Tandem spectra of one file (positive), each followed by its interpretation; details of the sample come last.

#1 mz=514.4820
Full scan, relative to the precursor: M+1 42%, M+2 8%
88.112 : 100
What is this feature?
Tentative composition C31H64NO4+. A better scan would help confirm this. Confidence 0.75. Eluted at 6.9 min. Energy setting: 40.

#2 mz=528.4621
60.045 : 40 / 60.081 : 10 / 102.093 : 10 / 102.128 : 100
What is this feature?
By mass alone: 102.128 C6H16N+, 60.081 C3H10N+, 60.045 C2H6NO+. Formula candidates: C31H62NO5+ (76% of fragment height). The spectrum may be mixed. Eluted at 6.9 min. Energy setting: 40.

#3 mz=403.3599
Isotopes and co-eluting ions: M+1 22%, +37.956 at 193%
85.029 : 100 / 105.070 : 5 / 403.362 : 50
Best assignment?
By mass alone: 105.070 C8H9+, 85.029 C4H5O2+. Formula candidates: C24H51O2S+ (59% of fragment height). Eluted at 7.0 min. Energy setting: 40.

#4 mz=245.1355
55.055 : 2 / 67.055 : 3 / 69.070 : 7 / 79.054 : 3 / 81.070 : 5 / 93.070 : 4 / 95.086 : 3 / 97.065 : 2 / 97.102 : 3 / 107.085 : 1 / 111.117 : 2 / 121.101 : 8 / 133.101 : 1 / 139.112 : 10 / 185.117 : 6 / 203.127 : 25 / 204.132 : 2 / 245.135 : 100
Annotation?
By mass alone: 121.101 C9H13+, 95.086 C7H11+, 93.070 C7H9+, 81.070 C6H9+, 69.070 C5H9+. The spectrum may be mixed. Eluted at 7.0 min. Energy setting: 40.

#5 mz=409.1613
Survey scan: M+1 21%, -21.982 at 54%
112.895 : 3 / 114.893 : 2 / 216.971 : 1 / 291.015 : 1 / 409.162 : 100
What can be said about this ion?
Tentative composition C22H26NaO6+. Another ion of the same compound would help confirm this. Eluted at 6.8 min. Energy setting: 40.

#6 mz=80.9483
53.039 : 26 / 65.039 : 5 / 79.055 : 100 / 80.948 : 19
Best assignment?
No confident match or formula. The spectrum may be mixed. Eluted at 6.9 min. Energy setting: 40.

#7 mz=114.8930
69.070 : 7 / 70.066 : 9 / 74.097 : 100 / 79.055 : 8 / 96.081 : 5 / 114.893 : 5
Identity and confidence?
No annotation. Eluted at 6.8 min. Energy setting: 40.

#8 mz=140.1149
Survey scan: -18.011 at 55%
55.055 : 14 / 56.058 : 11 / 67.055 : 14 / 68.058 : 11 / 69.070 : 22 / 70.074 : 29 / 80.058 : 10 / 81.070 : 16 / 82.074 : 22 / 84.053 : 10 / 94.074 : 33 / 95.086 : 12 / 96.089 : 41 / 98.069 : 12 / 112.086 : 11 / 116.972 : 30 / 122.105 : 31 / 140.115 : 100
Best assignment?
Precursor loses H2O to 122.105, C3H6 to 98.069, C2H6O to 94.074, C4H8 to 84.053. Ion formula C9H15O+; adduct and structure open. The selected precursor is its M+1 isotope peak. Eluted at 6.9 min. Energy setting: 40.

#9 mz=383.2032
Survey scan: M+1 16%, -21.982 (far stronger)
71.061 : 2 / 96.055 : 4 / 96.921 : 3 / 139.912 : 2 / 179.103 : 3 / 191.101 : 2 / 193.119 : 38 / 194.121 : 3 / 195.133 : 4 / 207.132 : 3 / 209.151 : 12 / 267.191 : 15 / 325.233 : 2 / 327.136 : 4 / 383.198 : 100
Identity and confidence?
By mass alone: 96.055 C4H6N3+, 71.061 C3H7N2+. Eluted at 7.0 min. Energy setting: 40.

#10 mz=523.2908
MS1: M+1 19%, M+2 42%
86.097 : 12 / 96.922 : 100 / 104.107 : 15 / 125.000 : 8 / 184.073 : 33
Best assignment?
By mass alone: 104.107 C5H14NO+, 86.097 C5H12N+. Often a marker: 104.107 (choline); isomers are possible. Eluted at 6.9 min. Energy setting: 40.

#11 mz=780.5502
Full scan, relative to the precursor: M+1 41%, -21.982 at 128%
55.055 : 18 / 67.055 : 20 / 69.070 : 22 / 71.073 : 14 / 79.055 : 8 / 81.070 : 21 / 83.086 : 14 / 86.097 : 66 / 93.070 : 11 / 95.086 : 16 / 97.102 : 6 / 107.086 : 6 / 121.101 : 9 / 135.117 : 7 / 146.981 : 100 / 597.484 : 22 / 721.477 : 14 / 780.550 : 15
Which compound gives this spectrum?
Likely formula C42H80NO8P ([M+Na]+, ion C42H80NNaO8P+). Confidence 0.80. Eluted at 7.0 min. Energy setting: 40.

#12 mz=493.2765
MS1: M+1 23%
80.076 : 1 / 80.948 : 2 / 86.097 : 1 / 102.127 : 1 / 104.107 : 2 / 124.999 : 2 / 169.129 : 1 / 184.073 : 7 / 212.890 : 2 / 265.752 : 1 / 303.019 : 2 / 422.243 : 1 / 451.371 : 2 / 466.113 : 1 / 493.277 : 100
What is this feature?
By mass alone: 104.107 C5H14NO+, 102.127 C6H16N+, 86.097 C5H12N+. Often a marker: 104.107 (choline); isomers are possible. Eluted at 6.9 min. Energy setting: 40.

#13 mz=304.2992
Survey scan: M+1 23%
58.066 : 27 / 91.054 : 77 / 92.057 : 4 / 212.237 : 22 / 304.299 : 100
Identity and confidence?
[M]+ of C21H38N; a weak lead is Benzododecinium, CCCCCCCCCCCC[N+](C)(C)Cc1ccccc1 or something close to it. Class: Benzene and substituted derivatives. Confidence 0.50. Eluted at 6.9 min. Energy setting: 40.
Possible structures for C21H38N [M]+ (probability): Benzododecinium, CCCCCCCCCCCC[N+](C)(C)Cc1ccccc1 (50%) | not listed (50%)

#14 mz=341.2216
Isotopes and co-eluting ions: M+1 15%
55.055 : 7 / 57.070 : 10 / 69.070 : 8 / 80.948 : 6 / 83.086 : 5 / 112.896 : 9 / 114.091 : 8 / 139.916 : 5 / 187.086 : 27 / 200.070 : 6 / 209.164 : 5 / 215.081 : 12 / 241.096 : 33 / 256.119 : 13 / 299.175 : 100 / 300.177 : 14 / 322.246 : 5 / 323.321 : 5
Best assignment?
Precursor loses C3H6 to 299.175. By mass alone: 114.091 C6H12NO+, 69.070 C5H9+, 57.070 C4H9+, 55.055 C4H7+. Eluted at 6.8 min. Energy setting: 40.

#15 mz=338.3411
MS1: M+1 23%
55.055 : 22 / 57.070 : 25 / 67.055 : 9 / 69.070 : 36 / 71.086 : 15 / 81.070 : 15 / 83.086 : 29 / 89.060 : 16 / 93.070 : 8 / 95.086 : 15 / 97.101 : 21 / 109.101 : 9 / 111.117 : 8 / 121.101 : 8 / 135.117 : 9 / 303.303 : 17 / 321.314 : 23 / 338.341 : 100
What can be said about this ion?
Likely formula C22H43NO ([M+H]+, ion C22H44NO+). Confidence 0.92. Eluted at 6.9 min. Energy setting: 40.

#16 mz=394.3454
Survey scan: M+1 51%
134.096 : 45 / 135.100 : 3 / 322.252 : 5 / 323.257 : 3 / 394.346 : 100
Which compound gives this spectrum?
[M+H]+ of C28H43N, probably DODPA, CC(C)(C)CC(C)(C)c1ccc(Nc2ccc(C(C)(C)CC(C)(C)C)cc2)cc1. Confidence 0.70. Eluted at 6.9 min. Energy setting: 40.
Possible structures for C28H43N [M+H]+ (probability): DODPA, CC(C)(C)CC(C)(C)c1ccc(Nc2ccc(C(C)(C)CC(C)(C)C)cc2)cc1 (70%) | CCCCCC(C)(C)c1ccc(Nc2ccc(C(C)(C)CCCCC)cc2)cc1 (12%) | CCC(C)(C)C(C)(C)c1ccc(Nc2ccc(C(C)(C)C(C)(C)CC)cc2)cc1 (4%) | not listed (14%)

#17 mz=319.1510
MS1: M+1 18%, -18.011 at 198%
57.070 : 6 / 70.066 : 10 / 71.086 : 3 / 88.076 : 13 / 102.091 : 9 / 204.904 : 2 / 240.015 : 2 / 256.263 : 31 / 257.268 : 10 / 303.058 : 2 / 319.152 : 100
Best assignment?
By mass alone: 102.091 C5H12NO+, 88.076 C4H10NO+, 70.066 C4H8N+, 57.070 C4H9+. Often a marker: 70.066 (proline immonium); isomers are possible. Eluted at 6.9 min. Energy setting: 40.

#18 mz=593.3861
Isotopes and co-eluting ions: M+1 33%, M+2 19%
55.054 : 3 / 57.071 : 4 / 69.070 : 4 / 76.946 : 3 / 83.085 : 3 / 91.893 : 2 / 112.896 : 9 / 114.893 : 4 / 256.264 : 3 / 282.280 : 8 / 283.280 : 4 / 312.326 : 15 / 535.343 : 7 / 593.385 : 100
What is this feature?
By mass alone: 69.070 C5H9+, 55.054 C4H7+. Eluted at 6.8 min. Energy setting: 40.

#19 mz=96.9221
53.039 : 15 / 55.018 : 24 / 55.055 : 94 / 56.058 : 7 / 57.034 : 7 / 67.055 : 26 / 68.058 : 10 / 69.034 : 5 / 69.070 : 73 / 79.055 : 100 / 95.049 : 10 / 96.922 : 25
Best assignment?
No annotation. The spectrum may be mixed. Eluted at 6.9 min. Energy setting: 40.

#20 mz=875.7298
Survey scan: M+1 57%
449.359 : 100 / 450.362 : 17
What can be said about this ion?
Ion formula C52H100NaO8+; adduct and structure open. Eluted at 6.9 min. Energy setting: 40.

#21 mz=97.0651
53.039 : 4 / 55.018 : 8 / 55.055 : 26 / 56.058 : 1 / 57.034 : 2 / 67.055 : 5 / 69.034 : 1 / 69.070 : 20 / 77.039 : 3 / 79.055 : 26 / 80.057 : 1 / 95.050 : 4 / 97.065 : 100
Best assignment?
Precursor loses H2O to 79.055, CO to 69.070, C2H2O to 55.055, C3H6 to 55.018. Likely formula C6H8O ([M+H]+, ion C6H9O+). Confidence 0.83. The spectrum may be mixed. Eluted at 6.9 min. Energy setting: 40.
Possible structures for C6H8O [M+H]+ (probability): 2-cyclohexen-1-one, O=C1C=CCCC1 (12%) | 3-methyl-2-cyclopenten-1-one, CC1=CC(=O)CC1 (11%) | CC1=CCCC1=O (6%) | not listed (71%)

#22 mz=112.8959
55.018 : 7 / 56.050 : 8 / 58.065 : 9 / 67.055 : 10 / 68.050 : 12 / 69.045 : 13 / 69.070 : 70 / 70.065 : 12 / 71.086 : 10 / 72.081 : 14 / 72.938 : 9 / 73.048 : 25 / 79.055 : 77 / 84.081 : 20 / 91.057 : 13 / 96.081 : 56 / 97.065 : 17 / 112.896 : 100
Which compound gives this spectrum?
Unknown. Eluted at 6.9 min. Energy setting: 40.

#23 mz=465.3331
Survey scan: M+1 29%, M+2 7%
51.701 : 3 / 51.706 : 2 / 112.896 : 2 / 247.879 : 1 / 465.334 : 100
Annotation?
Ion formula C26H50KO4+; adduct and structure open. Another ion of the same compound would help confirm this. Eluted at 6.9 min. Energy setting: 40.

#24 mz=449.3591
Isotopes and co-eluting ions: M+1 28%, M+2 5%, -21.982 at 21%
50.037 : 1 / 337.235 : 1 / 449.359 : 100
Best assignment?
Likely formula C26H50O4 ([M+Na]+, ion C26H50NaO4+). Confidence 0.78. Eluted at 7.0 min. Energy setting: 40.
Possible structures for C26H50O4 [M+Na]+ (probability): bis (2ethylhexyl) sebacate, CCCCC(CC)COC(=O)CCCCCCCCC(=O)OCC(CC)CCCC (16%) | Dioctyl sebacate, CCCCCCCCOC(=O)CCCCCCCCC(=O)OCCCCCCCC (12%) | bis(6-methylheptyl) decanedioate, CC(C)CCCCCOC(=O)CCCCCCCCC(=O)OCCCCCC(C)C (7%) | not listed (65%)

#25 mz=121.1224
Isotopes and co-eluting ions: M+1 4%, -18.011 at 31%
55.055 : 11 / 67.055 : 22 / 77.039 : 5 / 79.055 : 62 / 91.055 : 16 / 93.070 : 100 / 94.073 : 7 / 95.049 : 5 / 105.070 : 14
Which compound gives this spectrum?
Not annotated. Eluted at 6.9 min. Energy setting: 40.

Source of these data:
Organism: Homo sapiens
MS platform: Thermo Q Exactive HF-X Orbitrap
Material: gastric cancer cells
Method: positive ion mode
Genotype: non-targeting control shRNA
Strain: SNU-668 Erastin-resistant
Run details: treatment: Control; chromatography: Reversed phase; ACQUITY UPLC HSS T3 (100 x 2.1 mm, 1.8 µm)
Project: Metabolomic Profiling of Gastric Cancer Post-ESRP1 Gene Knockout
